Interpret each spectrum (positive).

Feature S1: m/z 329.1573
74.0967 <15>; 80.0235 <13>
86.0966 <6>; 95.0468 <12> C4H8NaO+
97.0649 <5> C6H9O+; 109.0652 <4> C7H9O+
111.0443 <7> C6H7O2+; 123.0419 <50> C5H8NaO2+
123.0807 <8>; 125.0213 <9> C4H6NaO3+
136.0497 <4>; 137.0577 <51> C6H10NaO2+
138.0656 <12>; 165.0525 <9> C7H10NaO3+
181.0838 <33> C8H14NaO3+; 183.0633 <50> C7H12NaO4+
197.0790 <28> C8H14NaO4+; 197.1155 <7> C9H18NaO3+
239.0893 <6> C10H16NaO5+ loss of C4H10O2; 255.1205 <75> C11H20NaO5+ loss of C3H6O2
256.1236 <10>; 329.1573 <100> precursor
Annotation?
Likely formula C14H26O7 ([M+Na]+, ion C14H26NaO7+). Retention time: 172 s.

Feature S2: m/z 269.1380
95.0855 <6> C7H11+; 97.0649 <14> C6H9O+
99.0443 <7> C5H7O2+; 101.0598 <13> C5H9O2+
107.0856 <6> C8H11+; 109.0651 <8> C7H9O+
111.0443 <10> C6H7O2+; 111.0807 <7> C7H11O+
113.0599 <14> C6H9O2+; 121.1015 <12>
123.0807 <39>; 125.0600 <11> C7H9O2+
135.1171 <7> C10H15+; 151.0755 <7> C9H11O2+
163.1118 <8> C11H15O+; 165.0913 <100> C10H13O2+
166.0946 <11>; 169.0862 <5> C9H13O3+
187.1125 <11> C13H15O+ loss of CH6O4; 205.1224 <9> C13H17O2+ loss of CH2O2 + H2O
251.1282 <9> C14H19O4+ loss of H2O; 269.1368 <20> precursor
Annotation?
Ion formula C14H21O5+; adduct and structure open. A better scan would help confirm this. Retention time: 172 s.

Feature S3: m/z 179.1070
55.0548 <14> C4H7+; 57.0704 <11> C4H9+
89.0598 <35>; 93.0700 <5> C7H9+ loss of C4H6O2
95.0856 <10> C7H11+ loss of C4H4O2; 101.0963 <14>
105.0701 <6> C8H9+ loss of C3H6O2; 107.0704 <25>
107.0856 <6> C8H11+ loss of C3H4O2; 109.0287 <6> C6H5O2+ loss of C5H10
111.9685 <10>; 121.1015 <19>
123.0807 <100>; 133.1016 <8> C10H13+ loss of CH2O2
135.1173 <5> C10H15+ loss of CO2; 136.0886 <6>
137.0966 <35> C9H13O+ loss of C2H2O; 151.1121 <10> C10H15O+ loss of CO
161.0965 <10> C11H13O+ loss of H2O; 163.1330 <17>
165.0912 <11> C10H13O2+ loss of CH2; 179.1070 <27> precursor
What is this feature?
Likely formula C11H14O2 ([M+H]+, ion C11H15O2+). Retention time: 173 s.

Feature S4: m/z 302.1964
74.0968 <93>; 95.0856 <30> C7H11+
97.0650 <60> C6H9O+; 99.0442 <46> C5H7O2+
101.0599 <68> C5H9O2+; 109.0650 <66> C7H9O+
111.0443 <31> C6H7O2+; 111.0806 <27> C7H11O+
113.0599 <26> C6H9O2+; 121.1014 <36>
123.0807 <100>; 125.0601 <40> C7H9O2+
127.0757 <32> C7H11O2+; 137.0964 <29> C9H13O+
139.0759 <24> C8H11O2+; 141.0551 <20> C7H9O3+
141.0912 <21> C8H13O2+; 167.1065 <18> C10H15O2+
169.0862 <68> C9H13O3+; 179.1070 <46>
209.1178 <20> C12H17O3+ loss of C3H11NO2; 302.1964 <91> precursor
What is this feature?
Ion formula C15H28NO5+; adduct and structure open. A better scan would help confirm this. Retention time: 174 s.

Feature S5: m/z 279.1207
57.0340 <3> C3H5O+; 59.0496 <4> C3H7O+
71.0495 <3> C4H7O+; 80.9480 <4>
85.0286 <8> C4H5O2+; 95.0857 <3> C7H11+
97.0648 <10> C6H9O+; 99.0442 <3> C5H7O2+
101.0598 <6> C5H9O2+; 109.0650 <4> C7H9O+
111.0443 <5> C6H7O2+; 111.0807 <5> C7H11O+
113.0599 <9> C6H9O2+; 115.0755 <4> C6H11O2+
121.1014 <3>; 123.0807 <10>
125.0598 <7> C7H9O2+; 137.0965 <3> C9H13O+
149.0235 <5> C8H5O3+; 191.1047 <11> C10H16NaO2+ loss of C3H4O3
233.1147 <3> C12H18NaO3+ loss of CH2O2; 279.1204 <100> precursor
What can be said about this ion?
Likely formula C13H20O5 ([M+Na]+, ion C13H20NaO5+). Retention time: 174 s.

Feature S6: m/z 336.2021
55.0547 <6> C4H7+; 59.0496 <13> C3H7O+
69.0702 <8> C5H9+; 73.0651 <5> C4H9O+
83.0493 <6> C5H7O+; 95.0856 <15> C7H11+
97.0649 <55> C6H9O+; 99.0441 <16> C5H7O2+
101.0598 <53> C5H9O2+; 109.0650 <13> C7H9O+
111.0443 <6> C6H7O2+; 115.0756 <74> C6H11O2+
116.0790 <6>; 121.1014 <8>
123.0807 <100>; 124.0842 <8>
125.0600 <13> C7H9O2+; 131.0706 <6> C6H11O3+
137.0965 <8> C9H13O+; 141.0914 <9> C8H13O2+
165.0912 <7> C10H13O2+; 169.0861 <16> C9H13O3+
Best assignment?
Likely formula C15H26O7 ([M+NH4]+, ion C15H30NO7+). Retention time: 175 s.

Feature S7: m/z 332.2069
59.0496 <13> C3H7O+; 74.0967 <20>
85.0286 <28> C4H5O2+; 95.0856 <18> C7H11+
97.0649 <86> C6H9O+; 99.0442 <51> C5H7O2+
99.0806 <16> C6H11O+; 101.0598 <36> C5H9O2+
109.0650 <50> C7H9O+; 111.0807 <43> C7H11O+
113.0599 <50> C6H9O2+; 115.0756 <77> C6H11O2+
121.1014 <16>; 123.0807 <58>
125.0602 <17> C7H9O2+; 125.0965 <22> C8H13O+
137.0964 <16> C9H13O+; 139.0758 <24> C8H11O2+
153.0913 <32> C9H13O2+; 169.0861 <100> C9H13O3+
171.1018 <30> C9H15O3+; 183.1020 <20> C10H15O3+
What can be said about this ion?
Likely formula C16H26O6 ([M+NH4]+, ion C16H30NO6+). Retention time: 175 s.

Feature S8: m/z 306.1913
59.0497 <16> C3H7O+; 71.0494 <22> C4H7O+
85.0649 <40> C5H9O+; 93.0701 <20> C7H9+
95.0493 <25> C6H7O+; 95.0856 <41> C7H11+
97.0649 <100> C6H9O+; 99.0442 <86> C5H7O2+
99.0806 <20> C6H11O+; 101.0599 <70> C5H9O2+
107.0858 <17> C8H11+; 109.0651 <21> C7H9O+
109.1014 <16> C8H13+; 111.0807 <32> C7H11O+
113.0600 <61> C6H9O2+; 115.0756 <26> C6H11O2+
121.1016 <22>; 123.0806 <58>
125.0964 <19> C8H13O+; 153.0914 <15> C9H13O2+
157.0861 <16> C8H13O3+; 169.0858 <26>
Identity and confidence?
Likely formula C14H24O6 ([M+NH4]+, ion C14H28NO6+). Retention time: 176 s.

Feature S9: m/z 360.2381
74.0968 <100>; 95.0857 <19> C7H11+
97.0649 <54> C6H9O+; 99.0440 <23> C5H7O2+
101.0599 <26> C5H9O2+; 109.0651 <38> C7H9O+
111.0443 <21> C6H7O2+; 111.0806 <20> C7H11O+
113.0597 <23> C6H9O2+; 115.0756 <31> C6H11O2+
120.0812 <17>; 123.0807 <49>
125.0601 <20> C7H9O2+; 137.0967 <18> C9H13O+
139.0760 <15> C8H11O2+; 141.0914 <21> C8H13O2+
151.0756 <16> C9H11O2+; 153.0914 <18> C9H13O2+
169.0862 <87> C9H13O3+; 183.1019 <13> C10H15O3+
197.0930 <13>; 360.2382 <17> precursor
What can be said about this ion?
Ion formula C18H34NO6+; adduct and structure open. A better scan would help confirm this. Retention time: 177 s.

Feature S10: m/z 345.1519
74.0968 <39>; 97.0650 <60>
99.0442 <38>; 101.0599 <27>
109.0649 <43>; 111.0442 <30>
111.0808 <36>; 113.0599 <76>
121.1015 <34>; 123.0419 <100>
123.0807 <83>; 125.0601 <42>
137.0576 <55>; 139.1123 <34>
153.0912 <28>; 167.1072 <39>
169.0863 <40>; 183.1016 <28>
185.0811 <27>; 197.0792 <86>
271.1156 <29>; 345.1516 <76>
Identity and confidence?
Small ions: 139.1123 C9H15O+, 125.0601 C7H9O2+, 74.0968 C4H12N+. Retention time: 178 s.

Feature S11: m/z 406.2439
74.0967 <18>; 91.8897 <12>
93.0700 <12> C7H9+; 95.0857 <28> C7H11+
97.0649 <100> C6H9O+; 99.0442 <39> C5H7O2+
101.0599 <34> C5H9O2+; 107.0856 <14> C8H11+
109.0652 <34> C7H9O+; 111.0443 <23> C6H7O2+
111.0808 <25> C7H11O+; 113.0598 <19> C6H9O2+
115.0756 <41> C6H11O2+; 121.1015 <16>
123.0807 <64>; 125.0602 <24> C7H9O2+
131.0707 <18> C6H11O3+; 137.0966 <13> C9H13O+
139.0758 <20> C8H11O2+; 165.0912 <14> C10H13O2+
169.0862 <33> C9H13O3+; 183.1023 <17> C10H15O3+
Identity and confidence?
Likely formula C19H32O8 ([M+NH4]+, ion C19H36NO8+). Retention time: 178 s.

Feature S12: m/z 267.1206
95.0856 <10> C7H11+; 97.0649 <19> C6H9O+
109.0651 <26> C7H9O+; 111.0443 <9> C6H7O2+
111.0806 <13> C7H11O+; 113.0599 <15> C6H9O2+
119.0861 <8> C9H11+; 121.1014 <24>
123.0807 <54>; 125.0214 <11> C4H6NaO3+
125.0601 <10> C7H9O2+; 149.0965 <15> C10H13O+
151.0758 <13> C9H11O2+; 163.1118 <10> C11H15O+
165.0911 <15> C10H13O2+; 167.1069 <9> C10H15O2+
169.0861 <30> C9H13O3+ loss of C3H7NaO2; 191.1072 <13> C12H15O2+ loss of H5NaO3
193.0842 <100> C9H14NaO3+ loss of C3H6O2; 194.0875 <11>
209.1174 <11> C12H17O3+ loss of H3NaO2; 267.1205 <82> precursor
Identity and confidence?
Likely formula C12H20O5 ([M+Na]+, ion C12H20NaO5+). Retention time: 179 s.

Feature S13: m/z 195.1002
89.0598 <41> C4H9O2+; 93.0699 <13> C7H9+
95.0856 <28> C7H11+; 107.0857 <19> C8H11+ loss of CH5NaO3
109.0649 <12> C7H9O+ loss of C2H7NaO2; 109.1013 <15> C8H13+ loss of CH3NaO3
111.0807 <12> C7H11O+ loss of C2H5NaO2; 119.0858 <30> C9H11+ loss of H5NaO3
121.1016 <24>; 123.0807 <100>
131.9512 <12>; 135.0443 <17>
135.0810 <15> C9H11O+ loss of H5NaO2; 135.1171 <42>
137.0601 <15>; 137.0965 <48> C9H13O+ loss of H3NaO2
139.0759 <12> C8H11O2+ loss of CH5NaO; 149.0964 <12>
149.9617 <14>; 153.0914 <17> C9H13O2+ loss of H3NaO
159.1170 <13>; 195.0998 <59> precursor
Which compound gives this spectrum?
Best ion formula, uncertain: C9H16NaO3+. The call may need more than this one scan. Retention time: 179 s.

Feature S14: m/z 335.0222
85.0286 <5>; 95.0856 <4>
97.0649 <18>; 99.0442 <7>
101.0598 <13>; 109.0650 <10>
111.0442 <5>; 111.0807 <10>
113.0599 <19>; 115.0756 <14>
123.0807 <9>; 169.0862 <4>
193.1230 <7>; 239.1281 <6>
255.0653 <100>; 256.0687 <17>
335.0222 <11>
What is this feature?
Likely formula C15H10O7S ([M+H]+, ion C15H11O7S+). Retention time: 181 s.

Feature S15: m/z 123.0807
55.0548 <1> C4H7+ loss of C4H4O; 56.9653 <2>
67.0546 <6> C5H7+ loss of C3H4O; 70.0129 <3>
79.0181 <11> C5H3O+ loss of C3H8; 79.0545 <2> C6H7+ loss of C2H4O
80.0495 <1>; 81.0701 <10> C6H9+ loss of C2H2O
82.0139 <1>; 82.0734 <1>
83.0607 <1>; 88.0233 <5>
93.0699 <1> C7H9+ loss of CH2O; 95.0492 <1> C6H7O+ loss of C2H4
95.0856 <8> C7H11+ loss of CO; 96.0444 <2>
96.0889 <1>; 97.0648 <2> C6H9O+ loss of C2H2
100.0244 <3>; 105.0700 <2> C8H9+ loss of H2O
112.0393 <1>; 123.0807 <100>
What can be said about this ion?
Likely formula C8H10O ([M+H]+, ion C8H11O+). Retention time: 181 s.

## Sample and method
Organism: Mus musculus
Acquired on: Q Exactive
Material: feces
Treatment: mono-colonized with Collinsella aerofaciens
Study: Mono-Colonized GF Reporter Mice
Accession: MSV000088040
